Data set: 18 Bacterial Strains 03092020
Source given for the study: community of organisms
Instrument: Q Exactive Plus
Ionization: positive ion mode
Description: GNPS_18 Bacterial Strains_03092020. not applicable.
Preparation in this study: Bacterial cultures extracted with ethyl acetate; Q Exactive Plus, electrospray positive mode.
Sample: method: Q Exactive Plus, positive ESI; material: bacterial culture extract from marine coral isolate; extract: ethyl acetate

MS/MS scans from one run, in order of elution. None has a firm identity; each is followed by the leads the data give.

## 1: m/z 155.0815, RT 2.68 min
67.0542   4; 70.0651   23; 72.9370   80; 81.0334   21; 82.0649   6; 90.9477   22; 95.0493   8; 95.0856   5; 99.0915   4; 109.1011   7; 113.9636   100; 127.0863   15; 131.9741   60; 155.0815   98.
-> Ion formula C7H11N2O2+; adduct and structure open. Some main peaks are unassigned, so the spectrum may be mixed.

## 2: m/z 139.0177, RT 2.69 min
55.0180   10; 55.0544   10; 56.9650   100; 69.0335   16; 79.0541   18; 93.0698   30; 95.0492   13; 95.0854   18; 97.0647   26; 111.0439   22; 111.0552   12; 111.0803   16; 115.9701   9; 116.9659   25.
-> Small ions: 55.0544 C4H7+.

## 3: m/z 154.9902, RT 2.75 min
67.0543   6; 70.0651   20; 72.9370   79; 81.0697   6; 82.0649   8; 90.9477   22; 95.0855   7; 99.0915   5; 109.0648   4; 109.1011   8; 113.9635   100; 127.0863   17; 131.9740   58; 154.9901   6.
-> Likely inorganic or metal-containing ion. (p = 0.80)

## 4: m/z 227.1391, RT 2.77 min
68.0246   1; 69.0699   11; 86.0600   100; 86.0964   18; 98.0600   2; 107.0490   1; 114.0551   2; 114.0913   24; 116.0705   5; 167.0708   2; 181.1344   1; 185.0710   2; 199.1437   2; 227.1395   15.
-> [M+H]+ of C11H18N2O3; probably cyclo(L-Leu-L-4-Hyp), CC(C)CC1NC(=O)C2CC(O)CN2C1=O or a near isomer. Class: Carboxylic acids and derivatives. (p = 0.74).
Ranked candidates for C11H18N2O3 [M+H]+: cyclo(L-Leu-L-4-Hyp), CC(C)CC1NC(=O)C2CC(O)CN2C1=O (17%); CCC(C)C1NC(=O)C2CC(O)CN2C1=O (6%); CCC(C)C1NC(=O)C2C(O)CCN2C1=O (3%); not listed (74%)
Peaks: m/z 69.0699 C5H9+; m/z 86.0600 C4H8NO+; m/z 86.0964 C5H12N+; m/z 114.0913 C6H12NO+; m/z 116.0705 C5H10NO2+; m/z 227.1395 precursor

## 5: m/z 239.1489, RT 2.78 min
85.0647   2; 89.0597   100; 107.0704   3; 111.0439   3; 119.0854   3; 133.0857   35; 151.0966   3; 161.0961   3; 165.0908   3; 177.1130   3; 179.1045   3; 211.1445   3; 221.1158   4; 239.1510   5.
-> [M+H]+ of C10H22O6, probably pentaethylene glycol, OCCOCCOCCOCCOCCO. Class: Organooxygen compounds. (p = 0.86).
Ranked candidates for C10H22O6 [M+H]+: pentaethylene glycol, OCCOCCOCCOCCOCCO (86%); not listed (14%)
Peaks: m/z 89.0597 C4H9O2+ (*CCOCCO); m/z 133.0857 C6H13O3+ (*CCOCCOCCO); m/z 239.1510 precursor

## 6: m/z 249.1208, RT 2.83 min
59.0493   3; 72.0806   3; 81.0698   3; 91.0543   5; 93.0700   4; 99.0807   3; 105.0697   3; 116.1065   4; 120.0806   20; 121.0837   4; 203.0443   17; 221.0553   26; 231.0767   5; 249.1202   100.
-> Ion formula probably C11H18N2NaO3+. A better scan would help confirm this.

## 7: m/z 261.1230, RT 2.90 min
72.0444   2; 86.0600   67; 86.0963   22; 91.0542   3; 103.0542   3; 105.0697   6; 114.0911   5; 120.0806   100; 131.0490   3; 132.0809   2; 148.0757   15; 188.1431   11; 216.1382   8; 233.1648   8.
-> [M+H]+ of C14H16N2O3; a weak lead is cyclo(-L-Phe-D-6-Hyp), O=C1C(Cc2ccccc2)N=C(O)C2(O)CCCN12 or something close to it. Class: Carboxylic acids and derivatives. (p = 0.62).
Ranked candidates for C14H16N2O3 [M+H]+: cyclo(-L-Phe-D-6-Hyp), O=C1C(Cc2ccccc2)N=C(O)C2(O)CCCN12 (49%); cyclo(Phe-4-Hyp), O=C1C(Cc2ccccc2)N=C(O)C2CC(O)CN12 (29%); 3S-hydroxylcyclo(S-Pro-S-Phe), O=C1NC(Cc2ccccc2)C(=O)N2C(O)CCC12 (4%); not listed (18%)
Peaks: m/z 86.0600 C4H8NO+; m/z 86.0963 C5H12N+; m/z 105.0697 C8H9+; m/z 114.0911 C6H12NO+; m/z 120.0806 C8H10N+; m/z 148.0757 C9H10NO+

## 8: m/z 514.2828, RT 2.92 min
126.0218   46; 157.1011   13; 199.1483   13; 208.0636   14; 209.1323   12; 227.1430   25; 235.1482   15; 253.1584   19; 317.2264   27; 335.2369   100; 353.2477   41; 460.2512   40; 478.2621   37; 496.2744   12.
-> Tentatively 7-oxo-taurodeoxycholate, CC(CCC(=O)NCCS(=O)(=O)O)C1CCC2C3C(=O)CC4CC(O)CCC4(C)C3CC(O)C12C (C26H43NO7S, [M+H]+). Class: Steroids and steroid derivatives. (p = 0.53).
Ranked candidates for C26H43NO7S [M+H]+: 7-oxo-taurodeoxycholate, CC(CCC(=O)NCCS(=O)(=O)O)C1CCC2C3C(=O)CC4CC(O)CCC4(C)C3CC(O)C12C (53%); not listed (47%)
Peaks: m/z 126.0218 C2H8NO3S+; m/z 157.1011 C12H13+; m/z 199.1483 C15H19+; m/z 208.0636 C7H14NO4S+; m/z 209.1323 C16H17+; m/z 227.1430 C16H19O+; m/z 235.1482 C18H19+; m/z 253.1584 C18H21O+; m/z 317.2264 C24H29+; m/z 335.2369 C24H31O+; m/z 353.2477 C24H33O2+; m/z 460.2512 C26H38NO4S+ (loss of 3 H2O); m/z 478.2621 C26H40NO5S+ (loss of 2 H2O); m/z 496.2744 C26H42NO6S+ (loss of H2O)

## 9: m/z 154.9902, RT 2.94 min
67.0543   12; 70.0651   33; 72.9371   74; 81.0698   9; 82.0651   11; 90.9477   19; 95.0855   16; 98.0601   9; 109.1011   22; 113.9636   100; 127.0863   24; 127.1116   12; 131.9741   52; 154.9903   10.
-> Reads as iron adduct ion (FeC4H7N2O+). (p = 0.95)

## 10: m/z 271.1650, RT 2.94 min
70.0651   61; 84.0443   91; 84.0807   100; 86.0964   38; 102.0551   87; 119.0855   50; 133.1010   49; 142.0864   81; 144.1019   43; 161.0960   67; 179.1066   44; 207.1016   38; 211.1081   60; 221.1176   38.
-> Candidate ion formulas, none certain: C13H23N2O4+ (100% of fragment height). Top candidate: [M+H]+ of C13H22N2O4. Assuming C13H23N2O4+: fragment formulas: 211.1081 C10H15N2O3+, 207.1016 C12H15O3+, 179.1066 C11H15O2+, 161.0960 C11H13O+, 144.1019 C7H14NO2+, 142.0864 C7H12NO2+, 133.1010 C10H13+, 119.0855 C9H11+, 102.0551 C4H8NO2+, 86.0964 C5H12N+, 84.0807 C5H10N+, 84.0443 C4H6NO+, 70.0651 C4H8N+.

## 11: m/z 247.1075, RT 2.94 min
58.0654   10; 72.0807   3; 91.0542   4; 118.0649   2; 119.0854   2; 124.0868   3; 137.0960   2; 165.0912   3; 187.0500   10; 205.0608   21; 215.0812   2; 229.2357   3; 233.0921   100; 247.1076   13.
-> [M+H]+ of C13H14N2O3, probably CCn1cc(C(=O)OC)c(=O)c2ccc(C)nc21. (p = 0.74).
Ranked candidates for C13H14N2O3 [M+H]+: CCn1cc(C(=O)OC)c(=O)c2ccc(C)nc21 (74%); not listed (26%)
Peaks: m/z 58.0654 C3H8N+; m/z 91.0542 C7H7+; m/z 187.0500 C10H7N2O2+ (loss of C3H8O); m/z 205.0608 C10H9N2O3+ (loss of C3H6); m/z 233.0921 C12H13N2O3+ (loss of CH2); m/z 247.1076 precursor

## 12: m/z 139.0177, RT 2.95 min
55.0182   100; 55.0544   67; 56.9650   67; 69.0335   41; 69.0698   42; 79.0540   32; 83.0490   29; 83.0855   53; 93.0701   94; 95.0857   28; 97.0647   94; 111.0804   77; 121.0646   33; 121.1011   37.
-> Small ions: 55.0544 C4H7+.

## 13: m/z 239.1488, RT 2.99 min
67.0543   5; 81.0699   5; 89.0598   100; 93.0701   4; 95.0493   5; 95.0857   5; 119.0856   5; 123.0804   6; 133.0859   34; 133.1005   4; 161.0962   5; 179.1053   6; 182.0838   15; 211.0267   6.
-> Candidate ion formulas, none certain: C10H23O6+ (67% of fragment height). Small ions: 89.0598 C4H9O2+. Often a marker: 89.0598 (polyethylene glycol unit); isomers are possible.

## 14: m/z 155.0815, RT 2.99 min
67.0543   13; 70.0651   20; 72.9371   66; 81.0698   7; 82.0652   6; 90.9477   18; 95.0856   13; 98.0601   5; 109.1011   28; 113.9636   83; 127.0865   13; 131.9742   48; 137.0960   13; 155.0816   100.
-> Ion formula C7H11N2O2+; adduct and structure open. Some main peaks are unassigned, so the spectrum may be mixed.

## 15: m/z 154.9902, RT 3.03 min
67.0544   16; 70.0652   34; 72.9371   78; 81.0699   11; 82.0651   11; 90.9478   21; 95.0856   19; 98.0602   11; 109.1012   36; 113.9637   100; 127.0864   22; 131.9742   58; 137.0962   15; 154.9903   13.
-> Likely inorganic or metal-containing ion. (p = 0.80)

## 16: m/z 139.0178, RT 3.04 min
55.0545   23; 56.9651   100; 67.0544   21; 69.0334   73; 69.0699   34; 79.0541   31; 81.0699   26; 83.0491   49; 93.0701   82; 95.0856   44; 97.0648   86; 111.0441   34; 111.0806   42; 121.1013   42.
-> Small ions: 55.0545 C4H7+.

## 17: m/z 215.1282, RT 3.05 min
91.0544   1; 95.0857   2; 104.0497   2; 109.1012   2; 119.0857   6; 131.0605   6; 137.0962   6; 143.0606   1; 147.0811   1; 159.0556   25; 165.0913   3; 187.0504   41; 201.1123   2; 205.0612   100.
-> Ion formula C11H19O4+; adduct and structure open. A better scan would help confirm this. Some main peaks are unassigned, so the spectrum may be mixed.

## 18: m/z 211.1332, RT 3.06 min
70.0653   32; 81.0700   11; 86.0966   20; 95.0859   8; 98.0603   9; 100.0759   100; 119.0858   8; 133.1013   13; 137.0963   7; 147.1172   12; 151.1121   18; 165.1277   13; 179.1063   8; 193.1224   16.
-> Neutral losses: H2O to 193.1224, CH2O2 to 165.1277, C2H4O2 to 151.1121, CH2O2 + H2O to 147.1172. Small ions: 165.1277 C11H17O+, 151.1121 C10H15O+, 147.1172 C11H15+, 137.0963 C9H13O+, 133.1013 C10H13+, 119.0858 C9H11+, 95.0859 C7H11+, 86.0966 C5H12N+, 81.0700 C6H9+. Often a marker: 86.0966 (leucine or isoleucine immonium); isomers are possible.

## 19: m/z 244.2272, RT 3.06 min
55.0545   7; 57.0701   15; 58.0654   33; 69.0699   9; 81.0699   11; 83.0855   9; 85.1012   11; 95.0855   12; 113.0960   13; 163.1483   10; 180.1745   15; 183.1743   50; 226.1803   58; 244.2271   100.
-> Ion formula C14H30NO2+; adduct and structure open. (p = 0.93).
Peaks: m/z 55.0545 C4H7+; m/z 57.0701 C4H9+; m/z 58.0654 C3H8N+; m/z 69.0699 C5H9+; m/z 81.0699 C6H9+; m/z 83.0855 C6H11+; m/z 85.1012 C6H13+; m/z 95.0855 C7H11+; m/z 113.0960 C7H13O+; m/z 163.1483 C12H19+ (loss of C2H11NO2); m/z 180.1745 C12H22N+ (loss of C2H8O2); m/z 183.1743 C12H23O+ (loss of C2H7NO); m/z 244.2271 precursor

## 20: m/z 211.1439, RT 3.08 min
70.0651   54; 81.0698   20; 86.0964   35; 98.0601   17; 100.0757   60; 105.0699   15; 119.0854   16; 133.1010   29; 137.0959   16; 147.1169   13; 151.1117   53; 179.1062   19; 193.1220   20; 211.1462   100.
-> Candidate ion formulas, none certain: C11H19N2O2+ (95% of fragment height). Small ions: 147.1169 C11H15+, 133.1010 C10H13+, 119.0854 C9H11+, 105.0699 C8H9+, 86.0964 C5H12N+, 81.0698 C6H9+, 70.0651 C4H8N+. Often a marker: 86.0964 (leucine or isoleucine immonium), 70.0651 (proline immonium); isomers are possible.

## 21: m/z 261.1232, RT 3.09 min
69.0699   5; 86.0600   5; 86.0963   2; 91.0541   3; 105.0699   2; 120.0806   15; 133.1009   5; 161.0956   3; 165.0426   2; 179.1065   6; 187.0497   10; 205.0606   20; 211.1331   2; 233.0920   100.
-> [M+H]+ of C14H16N2O3, probably CCOC(=O)c1cn(CC)c2nc(C)ccc2c1=O. (p = 0.71).
Ranked candidates for C14H16N2O3 [M+H]+: CCOC(=O)c1cn(CC)c2nc(C)ccc2c1=O (71%); not listed (29%)
Peaks: m/z 69.0699 C5H9+; m/z 86.0600 C4H8NO+; m/z 120.0806 C8H10N+; m/z 133.1009 C10H13+; m/z 179.1065 C11H15O2+ (loss of C3H2N2O); m/z 187.0497 C10H7N2O2+ (loss of C4H10O); m/z 205.0606 C10H9N2O3+ (loss of C4H8); m/z 233.0920 C12H13N2O3+ (loss of C2H4)

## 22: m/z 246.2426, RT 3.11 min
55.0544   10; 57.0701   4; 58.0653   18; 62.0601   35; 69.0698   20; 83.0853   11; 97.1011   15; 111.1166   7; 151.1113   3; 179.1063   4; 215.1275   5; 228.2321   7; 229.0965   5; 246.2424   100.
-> Ion C14H32NO2+, likely [M+H]+ of C14H31NO2; structure open. (p = 0.83).
Peaks: m/z 55.0544 C4H7+; m/z 57.0701 C4H9+; m/z 58.0653 C3H8N+; m/z 62.0601 C2H8NO+; m/z 69.0698 C5H9+; m/z 83.0853 C6H11+; m/z 97.1011 C7H13+; m/z 111.1166 C8H15+; m/z 228.2321 C14H30NO+ (loss of H2O); m/z 246.2424 precursor

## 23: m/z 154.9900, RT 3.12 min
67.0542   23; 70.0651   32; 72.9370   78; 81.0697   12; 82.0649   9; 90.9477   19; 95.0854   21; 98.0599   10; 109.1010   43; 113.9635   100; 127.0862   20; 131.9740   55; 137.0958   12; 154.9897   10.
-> Reads as iron adduct ion (FeC4H7N2O+). (p = 0.95)

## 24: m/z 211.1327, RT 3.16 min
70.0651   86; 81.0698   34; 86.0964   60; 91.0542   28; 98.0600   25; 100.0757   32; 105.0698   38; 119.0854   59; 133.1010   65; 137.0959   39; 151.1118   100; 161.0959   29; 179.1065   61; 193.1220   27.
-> Neutral losses: H2O to 193.1220, CH4O to 179.1065, C2H4O2 to 151.1118. Small ions: 133.1010 C10H13+, 119.0854 C9H11+, 105.0698 C8H9+, 91.0542 C7H7+, 86.0964 C5H12N+, 81.0698 C6H9+. Often a marker: 91.0542 (benzyl or tropylium), 86.0964 (leucine or isoleucine immonium); isomers are possible.

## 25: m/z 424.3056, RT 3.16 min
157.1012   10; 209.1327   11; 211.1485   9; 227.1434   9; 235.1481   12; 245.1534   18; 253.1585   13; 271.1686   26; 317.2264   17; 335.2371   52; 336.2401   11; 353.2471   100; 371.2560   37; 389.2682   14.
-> Tentatively 7-Ketodeoxycholic acid, CC(CCC(=O)O)C1CCC2C3C(=O)CC4CC(O)CCC4(C)C3CC(O)C12C (C24H38O5, [M+NH4]+). Class: Steroids and steroid derivatives. (p = 0.66).
Ranked candidates for C24H38O5 [M+NH4]+: 7-Ketodeoxycholic acid, CC(CCC(=O)O)C1CCC2C3C(=O)CC4CC(O)CCC4(C)C3CC(O)C12C (66%); not listed (34%)
Peaks: m/z 157.1012 C12H13+; m/z 209.1327 C16H17+; m/z 211.1485 C16H19+; m/z 227.1434 C16H19O+; m/z 335.2371 C24H31O+ (loss of H11NO4); m/z 353.2471 C24H33O2+ (loss of H9NO3); m/z 389.2682 C24H37O4+ (loss of H2O + NH3)

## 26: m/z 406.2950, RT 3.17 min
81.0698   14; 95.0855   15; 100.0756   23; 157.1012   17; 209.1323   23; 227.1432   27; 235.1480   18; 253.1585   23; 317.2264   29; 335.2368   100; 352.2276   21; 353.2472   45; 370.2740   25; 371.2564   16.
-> Ion C24H40NO4+, likely [M+H]+ of C24H39NO4; structure open. Class: Steroids and steroid derivatives. (p = 0.82).
Ranked candidates for C24H39NO4 [M+H]+: CC(CCC(N)=O)C1CCC2C3C(=O)CC4CC(O)CCC4(C)C3CC(O)C12C (in silico) (15%); not listed (85%)
Peaks: m/z 81.0698 C6H9+; m/z 95.0855 C7H11+; m/z 100.0756 C5H10NO+; m/z 157.1012 C12H13+; m/z 209.1323 C16H17+; m/z 317.2264 C24H29+ (loss of H11NO4); m/z 335.2368 C24H31O+ (loss of H9NO3); m/z 353.2472 C24H33O2+ (loss of 2 H2O + NH3); m/z 370.2740 C24H36NO2+ (loss of 2 H2O); m/z 371.2564 C24H35O3+ (loss of H2O + NH3)

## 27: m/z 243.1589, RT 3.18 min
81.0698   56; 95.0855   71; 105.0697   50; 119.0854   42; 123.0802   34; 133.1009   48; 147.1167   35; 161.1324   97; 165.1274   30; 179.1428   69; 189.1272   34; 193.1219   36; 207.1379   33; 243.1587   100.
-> Ion C13H23O4+, likely [M+H]+ of C13H22O4; structure open. Class: Fatty Acyls. (p = 0.93).
Peaks: m/z 81.0698 C6H9+; m/z 95.0855 C7H11+; m/z 105.0697 C8H9+; m/z 119.0854 C9H11+; m/z 123.0802 C8H11O+; m/z 133.1009 C10H13+; m/z 147.1167 C11H15+ (loss of C2H8O4); m/z 161.1324 C12H17+ (loss of CH6O4); m/z 165.1274 C11H17O+ (loss of C2H6O3); m/z 179.1428 C12H19O+ (loss of CH2O2 + H2O); m/z 189.1272 C13H17O+ (loss of 3 H2O); m/z 193.1219 C12H17O2+ (loss of CH6O2); m/z 207.1379 C13H19O2+ (loss of 2 H2O); m/z 243.1587 precursor

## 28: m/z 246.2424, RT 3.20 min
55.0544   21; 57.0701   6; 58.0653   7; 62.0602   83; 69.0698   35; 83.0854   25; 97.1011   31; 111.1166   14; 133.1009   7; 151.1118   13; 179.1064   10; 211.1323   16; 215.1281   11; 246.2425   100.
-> Ion C14H32NO2+, likely [M+H]+ of C14H31NO2; structure open. (p = 0.82).
Peaks: m/z 55.0544 C4H7+; m/z 57.0701 C4H9+; m/z 58.0653 C3H8N+; m/z 62.0602 C2H8NO+; m/z 69.0698 C5H9+; m/z 83.0854 C6H11+; m/z 97.1011 C7H13+; m/z 111.1166 C8H15+; m/z 246.2425 precursor

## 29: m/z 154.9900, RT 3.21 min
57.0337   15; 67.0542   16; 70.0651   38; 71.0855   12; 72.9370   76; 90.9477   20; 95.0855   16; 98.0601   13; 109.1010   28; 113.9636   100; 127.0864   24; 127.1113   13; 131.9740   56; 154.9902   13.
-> Reads as iron adduct ion (FeC4H7N2O+). (p = 0.95)
